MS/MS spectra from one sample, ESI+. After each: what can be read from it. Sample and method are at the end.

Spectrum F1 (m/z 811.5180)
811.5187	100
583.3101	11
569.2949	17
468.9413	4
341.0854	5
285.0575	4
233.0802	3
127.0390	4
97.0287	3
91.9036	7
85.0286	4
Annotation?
Fragments with one fitting formula: 127.0390 C6H7O3+, 97.0287 C5H5O2+, 85.0286 C4H5O2+. No confident formula. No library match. Retention 6.4 min.

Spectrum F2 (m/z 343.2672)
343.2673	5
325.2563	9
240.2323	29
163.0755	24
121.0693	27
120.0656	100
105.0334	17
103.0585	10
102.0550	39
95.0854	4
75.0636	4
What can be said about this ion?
Best ion formula, uncertain: C19H36NO4+. What was isolated is the M+1 isotope of that ion. Estimated probability 0.80. Retention 4.3 min.

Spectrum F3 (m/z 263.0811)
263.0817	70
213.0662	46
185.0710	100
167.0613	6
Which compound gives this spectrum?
The ion is C16H11N2O2+. Retention 4.9 min.

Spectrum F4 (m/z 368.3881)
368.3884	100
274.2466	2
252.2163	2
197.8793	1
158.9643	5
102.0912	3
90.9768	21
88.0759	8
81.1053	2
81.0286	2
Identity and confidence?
Best ion formula, uncertain: C24H50NO+. Retention 7.5 min.

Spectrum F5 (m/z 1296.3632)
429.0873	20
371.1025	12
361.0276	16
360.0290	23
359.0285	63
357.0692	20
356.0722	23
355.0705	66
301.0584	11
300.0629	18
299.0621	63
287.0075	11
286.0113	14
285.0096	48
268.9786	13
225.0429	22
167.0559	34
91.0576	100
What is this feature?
Likely siloxane background ion. Estimated probability 0.95. Retention 7.6 min.

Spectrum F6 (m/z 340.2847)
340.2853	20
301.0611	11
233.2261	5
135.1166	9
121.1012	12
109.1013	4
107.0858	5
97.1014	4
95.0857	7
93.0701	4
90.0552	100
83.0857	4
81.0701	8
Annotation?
A weak lead: FA 17:1 amide of alanine, C20H37NO3, [M+H]+. Estimated probability 0.69. Retention 5.5 min.
Annotated peaks: m/z 81.0701 C6H9+; m/z 83.0857 C6H11+; m/z 90.0552 C3H8NO2+; m/z 93.0701 C7H9+; m/z 95.0857 C7H11+; m/z 97.1014 C7H13+; m/z 107.0858 C8H11+; m/z 109.1013 C8H13+; m/z 121.1012 C9H13+; m/z 135.1166 C10H15+; m/z 233.2261 C17H29+; m/z 340.2853 precursor

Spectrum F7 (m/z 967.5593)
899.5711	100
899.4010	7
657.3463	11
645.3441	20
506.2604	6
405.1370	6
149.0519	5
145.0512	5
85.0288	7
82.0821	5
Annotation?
Fragments with one fitting formula: 145.0512 C7H5N4+, 85.0288 C4H5O2+. No confident formula. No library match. Retention 6.3 min.

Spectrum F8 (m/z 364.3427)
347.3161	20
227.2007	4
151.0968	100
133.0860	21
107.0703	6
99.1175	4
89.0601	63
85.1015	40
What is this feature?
[M+NH4]+ of C20H42O4; a weak lead is 2-[2-(2-tetradecoxyethoxy)ethoxy]ethanol, CCCCCCCCCCCCCCOCCOCCOCCO or something close to it. Class: Organooxygen compounds. Estimated probability 0.61. Retention 5.6 min.
Annotated peaks: m/z 85.1015 C6H13+; m/z 99.1175 C7H15+; m/z 107.0703 C4H11O3+; m/z 151.0968 C6H15O4+; m/z 347.3161 C20H43O4+ (loss of NH3)
Candidates for C20H42O4 [M+NH4]+, with the chance of each: 2-[2-(2-tetradecoxyethoxy)ethoxy]ethanol, CCCCCCCCCCCCCCOCCOCCOCCO 0.61; none of these 0.39

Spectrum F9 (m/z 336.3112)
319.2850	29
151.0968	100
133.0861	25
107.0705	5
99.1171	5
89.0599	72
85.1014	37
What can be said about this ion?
[M+NH4]+ of C18H38O4; probably Triethylene Glycol Monododecyl Ether, CCCCCCCCCCCCOCCOCCOCCO or a near isomer. Class: Organooxygen compounds. Estimated probability 0.72. Retention 5.4 min.
Annotated peaks: m/z 85.1014 C6H13+; m/z 99.1171 C7H15+; m/z 107.0705 C4H11O3+; m/z 151.0968 C6H15O4+; m/z 319.2850 C18H39O4+ (loss of NH3)
Candidates for C18H38O4 [M+NH4]+, with the chance of each: Triethylene Glycol Monododecyl Ether, CCCCCCCCCCCCOCCOCCOCCO 0.72; 2-[2-[2-(10-methylundecoxy)ethoxy]ethoxy]ethanol, CC(C)CCCCCCCCCOCCOCCOCCO 0.06; 2-[2-[2-(3-methylundecoxy)ethoxy]ethoxy]ethanol, CCCCCCCCC(C)CCOCCOCCOCCO 0.05; 2-[2-[2-(9-methylundecoxy)ethoxy]ethoxy]ethanol, CCC(C)CCCCCCCCOCCOCCOCCO 0.04; 2-[2-[2-(5-methylundecoxy)ethoxy]ethoxy]ethanol, CCCCCCC(C)CCCCOCCOCCOCCO 0.03; none of these 0.10

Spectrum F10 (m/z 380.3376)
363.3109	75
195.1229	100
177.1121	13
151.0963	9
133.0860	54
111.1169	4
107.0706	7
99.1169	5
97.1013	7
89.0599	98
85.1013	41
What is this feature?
[M+NH4]+ of C20H42O5; probably 3,6,9,12-Tetraoxatetracosan-1-ol, CCCCCCCCCCCCOCCOCCOCCOCCO or a near isomer. Class: Organooxygen compounds. Estimated probability 0.83. Retention 5.3 min.
Annotated peaks: m/z 85.1013 C6H13+; m/z 97.1013 C7H13+; m/z 99.1169 C7H15+; m/z 107.0706 C4H11O3+; m/z 111.1169 C8H15+; m/z 151.0963 C6H15O4+; m/z 195.1229 C8H19O5+; m/z 363.3109 C20H43O5+ (loss of NH3)
Candidates for C20H42O5 [M+NH4]+, with the chance of each: 3,6,9,12-Tetraoxatetracosan-1-ol, CCCCCCCCCCCCOCCOCCOCCOCCO 0.83; 2-[2-[2-[2-(3-methylundecoxy)ethoxy]ethoxy]ethoxy]ethanol, CCCCCCCCC(C)CCOCCOCCOCCOCCO 0.06; none of these 0.11

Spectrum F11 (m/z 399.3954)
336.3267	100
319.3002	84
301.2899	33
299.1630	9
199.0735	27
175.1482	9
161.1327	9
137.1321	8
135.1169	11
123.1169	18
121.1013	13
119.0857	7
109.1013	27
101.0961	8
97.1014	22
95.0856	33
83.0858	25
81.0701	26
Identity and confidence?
Fragments with one fitting formula: 161.1327 C12H17+, 137.1321 C10H17+, 135.1169 C10H15+, 123.1169 C9H15+, 121.1013 C9H13+, 119.0857 C9H11+, 109.1013 C8H13+, 101.0961 C6H13O+, 97.1014 C7H13+, 95.0856 C7H11+, 83.0858 C6H11+, 81.0701 C6H9+. Ranked ion formulas (unconfirmed): C24H51N2O2+ (score 0.15, explains 74%). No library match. Retention 5.5 min.

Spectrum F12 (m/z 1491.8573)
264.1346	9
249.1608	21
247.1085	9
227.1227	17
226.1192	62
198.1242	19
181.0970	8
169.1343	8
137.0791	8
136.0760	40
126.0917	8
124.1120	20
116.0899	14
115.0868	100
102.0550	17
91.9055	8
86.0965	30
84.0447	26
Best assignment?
Best ion formula, uncertain: C75H117N12O19+. What was isolated is the M+2 isotope of that ion. Estimated probability 0.70. Retention 5.3 min.

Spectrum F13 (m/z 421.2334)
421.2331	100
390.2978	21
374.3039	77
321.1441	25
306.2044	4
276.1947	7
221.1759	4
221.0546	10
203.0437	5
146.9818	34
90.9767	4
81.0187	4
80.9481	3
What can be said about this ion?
The ion is C18H39NaO7P+. Retention 5.3 min.

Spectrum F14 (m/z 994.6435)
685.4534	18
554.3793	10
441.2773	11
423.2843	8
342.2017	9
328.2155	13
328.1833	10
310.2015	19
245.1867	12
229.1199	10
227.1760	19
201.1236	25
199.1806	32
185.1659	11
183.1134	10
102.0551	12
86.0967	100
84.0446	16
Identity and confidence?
Ion C50H88N7O13+, likely [M+H]+ of C50H87N7O13; structure open. Class: Peptidomimetics. Estimated probability 0.94. Retention 5.5 min.
Annotated peaks: m/z 84.0446 C4H6NO+; m/z 86.0967 C5H12N+; m/z 102.0551 C4H8NO2+; m/z 183.1134 C9H15N2O2+; m/z 185.1659 C10H21N2O+; m/z 199.1806 C11H23N2O+; m/z 201.1236 C9H17N2O3+; m/z 227.1760 C12H23N2O2+; m/z 229.1199 C11H13N6+; m/z 245.1867 C12H25N2O3+; m/z 310.2015 C17H28NO4+; m/z 328.1833 C10H26N5O7+; m/z 328.2155 C20H28N2O2+•
Candidates for C50H87N7O13 [M+H]+, with the chance of each: CCCCCCCCCC1CC(=O)NC(CCC(=O)O)C(=O)NC(CC(C)C)C(=O)NC(CC(C)C)C(=O)NC(C(C)C)C(=O)NC(CC(=O)O)C(=O)NC(CC(C)C)C(=O)NC(CC(C)C)C(=O)O1 0.23; Lipopeptide NO, CC(C)CCCCCCC1CC(=O)NC(CCC(=O)O)C(=O)NC(CC(C)C)C(=O)NC(CC(C)C)C(=O)NC(C(C)C)C(=O)NC(CC(=O)O)C(=O)NC(CC(C)C)C(=O)NC(CC(C)C)C(=O)O1 0.20; none of these 0.57

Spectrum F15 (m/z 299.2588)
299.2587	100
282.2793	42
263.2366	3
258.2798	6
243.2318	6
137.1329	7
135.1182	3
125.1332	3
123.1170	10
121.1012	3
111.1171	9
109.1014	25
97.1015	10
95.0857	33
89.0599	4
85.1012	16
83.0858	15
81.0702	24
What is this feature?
The ion is C18H35O3+. Estimated probability 1.00. Retention 5.4 min.
Annotated peaks: m/z 81.0702 C6H9+; m/z 83.0858 C6H11+; m/z 85.1012 C6H13+; m/z 95.0857 C7H11+; m/z 97.1015 C7H13+; m/z 109.1014 C8H13+; m/z 111.1171 C8H15+; m/z 121.1012 C9H13+; m/z 123.1170 C9H15+; m/z 125.1332 C9H17+; m/z 137.1329 C10H17+; m/z 243.2318 C15H31O2+ (loss of C3H4O); m/z 263.2366 C18H31O+ (loss of 2 H2O); m/z 299.2587 precursor

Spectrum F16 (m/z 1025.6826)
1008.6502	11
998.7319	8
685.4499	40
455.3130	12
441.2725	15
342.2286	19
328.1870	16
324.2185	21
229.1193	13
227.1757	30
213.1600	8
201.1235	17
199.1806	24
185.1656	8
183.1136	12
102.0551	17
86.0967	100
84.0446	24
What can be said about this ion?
[M+NH4]+ of C51H89N7O13; a weak lead is CCC(C)CCCCCCC1CC(=O)NC(CCC(=O)O)C(=O)NC(CC(C)C)C(=O)NC(CC(C)C)C(=O)NC(C(C)C)C(=O)NC(CC(=O)O)C(=O)NC(CC(C)C)C(=O)NC(C(C)CC)C(=O)O1 or something close to it. Estimated probability 0.51. Retention 5.6 min.
Annotated peaks: m/z 84.0446 C4H6NO+; m/z 86.0967 C5H12N+; m/z 102.0551 C4H8NO2+; m/z 183.1136 C9H15N2O2+; m/z 185.1656 C10H21N2O+; m/z 199.1806 C11H23N2O+; m/z 201.1235 C9H17N2O3+; m/z 213.1600 C11H21N2O2+; m/z 227.1757 C12H23N2O2+
Candidates for C51H89N7O13 [M+NH4]+, with the chance of each: Surfactin A, CC(C)CCCCCCCC1CC(=O)NC(CCC(=O)O)C(=O)NC(CC(C)C)C(=O)NC(CC(C)C)C(=O)NC(C(C)C)C(=O)NC(CC(=O)O)C(=O)NC(CC(C)C)C(=O)NC(CC(C)C)C(=O)O1 0.24; CCC(C)CCCCCCC1CC(=O)NC(CCC(=O)O)C(=O)NC(CC(C)C)C(=O)NC(CC(C)C)C(=O)NC(C(C)C)C(=O)NC(CC(=O)O)C(=O)NC(CC(C)C)C(=O)NC(C(C)CC)C(=O)O1 0.12; CCC(C)C1NC(=O)C(CC(C)C)NC(=O)C(CC(=O)O)NC(=O)C(C(C)C)NC(=O)C(CC(C)C)NC(=O)C(CC(C)C)NC(=O)C(CCC(=O)O)NC(=O)CC(CCCCCCCC(C)C)OC1=O 0.09; CCC(C)CCCCCCC1CC(=O)NC(CCC(=O)O)C(=O)NC(CC(C)C)C(=O)NC(CC(C)C)C(=O)NC(C(C)C)C(=O)NC(CC(=O)O)C(=O)NC(CC(C)C)C(=O)NC(CC(C)C)C(=O)O1 0.03; none of these 0.52

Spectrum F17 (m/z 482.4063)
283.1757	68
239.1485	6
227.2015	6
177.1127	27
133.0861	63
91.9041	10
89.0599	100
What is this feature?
Ion C25H56NO7+, likely [M+NH4]+ of C25H52O7; structure open. Class: Organooxygen compounds. Estimated probability 0.88. Retention 5.6 min.
Annotated peaks: m/z 227.2015 C14H27O2+; m/z 239.1485 C10H23O6+; m/z 283.1757 C12H27O7+
Candidates for C25H52O7 [M+NH4]+, with the chance of each: CCCCCCCCCCCCCOCCOCCOCCOCCOCCOCCO 0.27; CCCCCCCCCCCC(C)OCCOCCOCCOCCOCCOCCO (in silico) 0.08; none of these 0.65

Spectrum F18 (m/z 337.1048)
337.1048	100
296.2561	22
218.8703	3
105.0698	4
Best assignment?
The ion is C18H18NaO5+. A better scan would help confirm this. Retention 4.5 min.

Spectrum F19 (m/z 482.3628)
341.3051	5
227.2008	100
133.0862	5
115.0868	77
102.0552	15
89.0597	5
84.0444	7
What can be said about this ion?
Fragments with one fitting formula: 115.0868 C5H11N2O+, 102.0552 C4H8NO2+, 84.0444 C4H6NO+. No confident formula. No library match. Retention 5.3 min.

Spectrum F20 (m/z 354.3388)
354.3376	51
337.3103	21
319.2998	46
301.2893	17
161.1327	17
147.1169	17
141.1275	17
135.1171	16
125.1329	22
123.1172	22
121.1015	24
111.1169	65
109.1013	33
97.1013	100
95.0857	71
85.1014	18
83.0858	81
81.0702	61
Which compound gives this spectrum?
Best ion formula, uncertain: C22H44NO2+. A better scan would help confirm this. Estimated probability 0.69. Retention 5.7 min.
Annotated peaks: m/z 81.0702 C6H9+; m/z 83.0858 C6H11+; m/z 85.1014 C6H13+; m/z 95.0857 C7H11+; m/z 97.1013 C7H13+; m/z 109.1013 C8H13+; m/z 111.1169 C8H15+; m/z 121.1015 C9H13+; m/z 123.1172 C9H15+; m/z 125.1329 C9H17+; m/z 135.1171 C10H15+; m/z 141.1275 C9H17O+; m/z 147.1169 C11H15+; m/z 161.1327 C12H17+; m/z 301.2893 C22H37+ (loss of 2 H2O + NH3); m/z 319.2998 C22H39O+ (loss of H2O + NH3); m/z 337.3103 C22H41O2+ (loss of NH3); m/z 354.3376 precursor

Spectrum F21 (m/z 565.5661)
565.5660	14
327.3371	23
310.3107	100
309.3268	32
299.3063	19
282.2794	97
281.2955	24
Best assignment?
[M+H]+ of C36H72N2O2; a weak lead is N-[2-(hexadecanoylamino)ethyl]octadecanamide, CCCCCCCCCCCCCCCCCC(=O)NCCNC(=O)CCCCCCCCCCCCCCC or something close to it. Class: Fatty Acyls. Estimated probability 0.64. Retention 7.5 min.
Annotated peaks: m/z 281.2955 C18H37N2+; m/z 282.2794 C18H36NO+; m/z 299.3063 C18H39N2O+; m/z 309.3268 C20H41N2+; m/z 310.3107 C20H40NO+; m/z 327.3371 C20H43N2O+; m/z 565.5660 precursor
Candidates for C36H72N2O2 [M+H]+, with the chance of each: N-[2-(hexadecanoylamino)ethyl]octadecanamide, CCCCCCCCCCCCCCCCCC(=O)NCCNC(=O)CCCCCCCCCCCCCCC 0.64; none of these 0.36

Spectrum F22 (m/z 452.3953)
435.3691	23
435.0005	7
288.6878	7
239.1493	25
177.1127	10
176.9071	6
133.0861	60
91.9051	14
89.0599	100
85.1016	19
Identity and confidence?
[M+NH4]+ of C24H50O6; probably CCCCCCCCCCCCCCOCCOCCOCCOCCOCCO or a near isomer. Class: Organooxygen compounds. Estimated probability 0.72. Retention 5.7 min.
Annotated peaks: m/z 85.1016 C6H13+; m/z 239.1493 C10H23O6+; m/z 435.3691 C24H51O6+ (loss of NH3)
Candidates for C24H50O6 [M+NH4]+, with the chance of each: CCCCCCCCCCCCCCOCCOCCOCCOCCOCCO 0.72; none of these 0.28

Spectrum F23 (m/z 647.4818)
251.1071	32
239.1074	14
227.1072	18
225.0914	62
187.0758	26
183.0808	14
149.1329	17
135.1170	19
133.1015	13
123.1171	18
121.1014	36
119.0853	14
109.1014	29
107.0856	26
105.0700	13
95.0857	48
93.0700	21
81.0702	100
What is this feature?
Best ion formula, uncertain: C46H63O2+. Estimated probability 0.58. Retention 5.8 min.
Annotated peaks: m/z 81.0702 C6H9+; m/z 93.0700 C7H9+; m/z 95.0857 C7H11+; m/z 105.0700 C8H9+; m/z 107.0856 C8H11+; m/z 109.1014 C8H13+; m/z 119.0853 C9H11+; m/z 121.1014 C9H13+; m/z 123.1171 C9H15+; m/z 133.1015 C10H13+; m/z 135.1170 C10H15+; m/z 149.1329 C11H17+; m/z 183.0808 C13H11O+; m/z 187.0758 C12H11O2+; m/z 225.0914 C15H13O2+; m/z 227.1072 C15H15O2+; m/z 239.1074 C16H15O2+; m/z 251.1071 C17H15O2+

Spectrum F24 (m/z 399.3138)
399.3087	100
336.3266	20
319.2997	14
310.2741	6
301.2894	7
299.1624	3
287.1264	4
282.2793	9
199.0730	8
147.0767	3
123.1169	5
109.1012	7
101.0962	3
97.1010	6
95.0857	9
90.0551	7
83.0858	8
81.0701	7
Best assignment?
Fragments with one fitting formula: 147.0767 C5H11N2O3+, 123.1169 C9H15+, 109.1012 C8H13+, 101.0962 C6H13O+, 97.1010 C7H13+, 95.0857 C7H11+, 90.0551 C3H8NO2+, 83.0858 C6H11+, 81.0701 C6H9+. No confident formula. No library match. Retention 5.5 min.

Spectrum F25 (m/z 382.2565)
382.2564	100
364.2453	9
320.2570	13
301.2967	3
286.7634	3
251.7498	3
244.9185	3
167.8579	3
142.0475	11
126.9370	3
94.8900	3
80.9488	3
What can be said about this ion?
Ion C19H37NNaO5+, likely [M+Na]+ of C19H37NO5; structure open. Class: Carboxylic acids and derivatives. A better scan would help confirm this. Estimated probability 0.92. Retention 4.2 min.
Annotated peaks: m/z 142.0475 C4H9NNaO3+; m/z 320.2570 C18H35NNaO2+ (loss of CH2O3); m/z 364.2453 C19H35NNaO4+ (loss of H2O); m/z 382.2564 precursor
Candidates for C19H37NO5 [M+Na]+, with the chance of each: CCCCCCCCCCCCC(O)CC(=O)NC(C(=O)O)C(C)O (in silico) 0.13; none of these 0.87

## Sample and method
Species: Bacillus subtilis
Acquired on: Q Exactive
Data set: Bacillus-Fungus interaction IV
